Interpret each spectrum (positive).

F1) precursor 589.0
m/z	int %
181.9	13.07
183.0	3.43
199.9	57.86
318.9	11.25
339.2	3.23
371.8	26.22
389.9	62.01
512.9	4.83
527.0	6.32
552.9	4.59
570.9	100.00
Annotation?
Likely inorganic or metal-containing ion. Observed at 258 s.

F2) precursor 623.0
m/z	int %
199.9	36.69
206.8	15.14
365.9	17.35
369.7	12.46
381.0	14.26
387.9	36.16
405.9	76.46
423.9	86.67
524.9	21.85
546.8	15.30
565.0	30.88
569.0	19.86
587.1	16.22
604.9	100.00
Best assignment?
Likely inorganic or metal-containing ion. Observed at 303 s.

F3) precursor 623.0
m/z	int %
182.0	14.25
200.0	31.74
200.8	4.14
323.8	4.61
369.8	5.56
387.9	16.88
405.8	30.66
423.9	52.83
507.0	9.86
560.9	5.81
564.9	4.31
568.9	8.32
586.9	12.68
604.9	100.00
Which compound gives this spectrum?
Likely inorganic or metal-containing ion. Observed at 307 s.

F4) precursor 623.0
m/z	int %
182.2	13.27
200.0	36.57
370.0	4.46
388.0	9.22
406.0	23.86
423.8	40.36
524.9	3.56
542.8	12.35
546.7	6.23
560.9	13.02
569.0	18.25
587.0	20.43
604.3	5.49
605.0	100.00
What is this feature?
Likely inorganic or metal-containing ion. Observed at 312 s.

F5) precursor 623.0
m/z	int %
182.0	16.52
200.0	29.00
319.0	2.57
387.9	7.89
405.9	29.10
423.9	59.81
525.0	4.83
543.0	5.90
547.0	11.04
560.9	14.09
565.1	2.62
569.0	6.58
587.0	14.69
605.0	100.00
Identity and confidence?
Likely inorganic or metal-containing ion. Observed at 317 s.

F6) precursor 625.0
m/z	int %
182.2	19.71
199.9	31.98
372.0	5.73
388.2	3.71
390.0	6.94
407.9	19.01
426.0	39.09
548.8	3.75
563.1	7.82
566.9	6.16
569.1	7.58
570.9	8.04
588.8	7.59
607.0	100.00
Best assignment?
Likely inorganic or metal-containing ion. Observed at 328 s.

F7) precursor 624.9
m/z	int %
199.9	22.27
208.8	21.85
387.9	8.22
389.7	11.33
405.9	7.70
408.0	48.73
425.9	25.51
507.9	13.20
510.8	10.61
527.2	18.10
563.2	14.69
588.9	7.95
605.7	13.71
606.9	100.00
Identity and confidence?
Likely inorganic or metal-containing ion. Observed at 346 s.

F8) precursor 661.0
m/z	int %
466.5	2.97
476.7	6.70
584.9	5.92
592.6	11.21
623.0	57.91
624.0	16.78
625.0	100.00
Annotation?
Likely inorganic or metal-containing ion. Observed at 432 s.

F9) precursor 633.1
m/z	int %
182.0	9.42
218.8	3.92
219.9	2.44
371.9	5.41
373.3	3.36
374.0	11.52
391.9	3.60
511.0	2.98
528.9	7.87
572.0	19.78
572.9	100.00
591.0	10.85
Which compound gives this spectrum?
Likely inorganic or metal-containing ion. Observed at 450 s.

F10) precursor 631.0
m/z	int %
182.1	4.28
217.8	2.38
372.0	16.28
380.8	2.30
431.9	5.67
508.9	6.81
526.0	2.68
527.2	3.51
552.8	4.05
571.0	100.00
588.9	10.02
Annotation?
Likely inorganic or metal-containing ion. Observed at 455 s.

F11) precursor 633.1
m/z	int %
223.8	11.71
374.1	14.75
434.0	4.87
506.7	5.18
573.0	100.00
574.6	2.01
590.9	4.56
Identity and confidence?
Likely inorganic or metal-containing ion. Observed at 462 s.

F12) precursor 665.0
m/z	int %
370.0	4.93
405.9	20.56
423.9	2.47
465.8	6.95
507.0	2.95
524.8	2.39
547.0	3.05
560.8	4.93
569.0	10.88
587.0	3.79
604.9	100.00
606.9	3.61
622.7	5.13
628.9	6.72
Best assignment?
Likely inorganic or metal-containing ion. Observed at 496 s.

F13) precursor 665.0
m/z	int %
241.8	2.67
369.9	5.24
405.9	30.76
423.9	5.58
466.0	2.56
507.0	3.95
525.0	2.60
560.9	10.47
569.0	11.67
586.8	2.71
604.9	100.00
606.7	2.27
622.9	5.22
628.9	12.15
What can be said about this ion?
Likely inorganic or metal-containing ion. Observed at 501 s.

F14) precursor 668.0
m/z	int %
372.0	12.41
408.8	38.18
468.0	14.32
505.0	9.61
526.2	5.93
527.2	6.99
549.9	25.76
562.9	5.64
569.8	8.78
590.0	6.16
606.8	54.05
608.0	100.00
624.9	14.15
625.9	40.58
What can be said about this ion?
Likely inorganic or metal-containing ion. Observed at 527 s.

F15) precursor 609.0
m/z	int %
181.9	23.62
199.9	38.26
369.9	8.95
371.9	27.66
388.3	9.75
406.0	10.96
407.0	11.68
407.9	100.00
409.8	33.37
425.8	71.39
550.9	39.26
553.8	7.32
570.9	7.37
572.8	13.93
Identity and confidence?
Likely inorganic or metal-containing ion. Observed at 562 s.

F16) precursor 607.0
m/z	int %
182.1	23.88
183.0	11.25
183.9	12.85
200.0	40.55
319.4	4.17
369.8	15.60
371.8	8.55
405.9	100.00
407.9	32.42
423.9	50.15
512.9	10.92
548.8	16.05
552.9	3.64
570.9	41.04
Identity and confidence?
Likely inorganic or metal-containing ion. Observed at 563 s.

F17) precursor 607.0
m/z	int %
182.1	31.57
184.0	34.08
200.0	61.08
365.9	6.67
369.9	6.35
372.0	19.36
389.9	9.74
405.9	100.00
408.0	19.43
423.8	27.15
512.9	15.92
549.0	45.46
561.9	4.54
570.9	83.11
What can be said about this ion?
Likely inorganic or metal-containing ion. Observed at 568 s.

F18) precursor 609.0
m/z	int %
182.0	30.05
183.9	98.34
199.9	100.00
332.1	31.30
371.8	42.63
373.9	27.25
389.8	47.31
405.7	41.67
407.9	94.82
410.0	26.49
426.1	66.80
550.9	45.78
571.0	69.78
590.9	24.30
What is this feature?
Likely inorganic or metal-containing ion. Observed at 571 s.

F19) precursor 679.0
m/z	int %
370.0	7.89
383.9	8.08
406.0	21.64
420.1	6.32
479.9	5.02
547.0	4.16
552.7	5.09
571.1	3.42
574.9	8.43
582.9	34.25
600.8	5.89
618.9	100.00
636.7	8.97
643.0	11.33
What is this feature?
Likely inorganic or metal-containing ion. Observed at 580 s.

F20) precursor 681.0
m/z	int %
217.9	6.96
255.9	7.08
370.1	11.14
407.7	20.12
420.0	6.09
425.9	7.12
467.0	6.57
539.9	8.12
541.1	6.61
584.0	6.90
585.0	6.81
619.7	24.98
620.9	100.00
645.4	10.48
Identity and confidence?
Likely inorganic or metal-containing ion. Observed at 588 s.

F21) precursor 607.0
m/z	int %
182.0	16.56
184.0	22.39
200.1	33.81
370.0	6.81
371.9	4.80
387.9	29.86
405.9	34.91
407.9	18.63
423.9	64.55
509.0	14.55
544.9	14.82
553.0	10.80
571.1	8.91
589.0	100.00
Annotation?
Likely inorganic or metal-containing ion. Observed at 632 s.

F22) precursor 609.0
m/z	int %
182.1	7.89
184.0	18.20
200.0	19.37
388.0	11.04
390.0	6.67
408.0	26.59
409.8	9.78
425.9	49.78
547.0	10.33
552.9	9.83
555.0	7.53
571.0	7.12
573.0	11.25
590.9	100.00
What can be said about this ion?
Likely inorganic or metal-containing ion. Observed at 634 s.

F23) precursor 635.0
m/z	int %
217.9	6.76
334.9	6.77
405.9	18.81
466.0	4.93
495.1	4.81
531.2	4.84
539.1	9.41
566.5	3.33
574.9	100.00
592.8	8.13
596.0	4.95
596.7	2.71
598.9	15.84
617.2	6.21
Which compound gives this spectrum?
Likely inorganic or metal-containing ion. Observed at 690 s.

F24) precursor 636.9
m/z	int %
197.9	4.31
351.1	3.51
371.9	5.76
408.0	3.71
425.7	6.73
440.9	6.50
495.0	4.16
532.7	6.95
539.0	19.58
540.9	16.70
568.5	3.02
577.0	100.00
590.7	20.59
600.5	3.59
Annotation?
Likely inorganic or metal-containing ion. Observed at 693 s.

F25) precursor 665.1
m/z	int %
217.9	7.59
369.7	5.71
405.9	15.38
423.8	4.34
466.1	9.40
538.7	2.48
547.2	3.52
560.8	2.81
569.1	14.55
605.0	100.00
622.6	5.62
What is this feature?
Likely inorganic or metal-containing ion. Observed at 697 s.

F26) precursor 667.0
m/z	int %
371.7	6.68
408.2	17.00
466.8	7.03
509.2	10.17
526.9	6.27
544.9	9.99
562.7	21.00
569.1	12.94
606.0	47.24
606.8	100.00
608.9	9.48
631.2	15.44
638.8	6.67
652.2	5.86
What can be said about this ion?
Likely inorganic or metal-containing ion. Observed at 715 s.

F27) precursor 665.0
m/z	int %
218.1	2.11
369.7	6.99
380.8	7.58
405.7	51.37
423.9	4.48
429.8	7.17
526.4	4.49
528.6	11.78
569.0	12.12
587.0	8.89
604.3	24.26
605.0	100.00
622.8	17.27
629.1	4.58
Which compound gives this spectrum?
Likely inorganic or metal-containing ion. Observed at 718 s.

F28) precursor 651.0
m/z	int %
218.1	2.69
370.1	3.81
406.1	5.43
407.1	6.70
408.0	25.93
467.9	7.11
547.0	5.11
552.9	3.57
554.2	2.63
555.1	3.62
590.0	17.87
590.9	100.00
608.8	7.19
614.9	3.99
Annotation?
Likely inorganic or metal-containing ion. Observed at 737 s.

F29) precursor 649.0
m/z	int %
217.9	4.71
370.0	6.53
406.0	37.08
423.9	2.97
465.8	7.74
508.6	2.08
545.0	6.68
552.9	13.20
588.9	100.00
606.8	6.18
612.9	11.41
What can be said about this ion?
Likely inorganic or metal-containing ion. Observed at 741 s.

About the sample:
Source: Moorea producens
Treatment: none (control medium)
Method: LCQ Advantage, LC-MS
Medium: SW-BG11
Strain: JHB
Material: crude extract of filaments
Extract: dichloromethane/methanol 2:1, dissolved in acetonitrile
Dataset: Moorea producens JHB Metabolome
Keywords: Cyanobacteria, Hectochlorin, Jamaicamide
Accession: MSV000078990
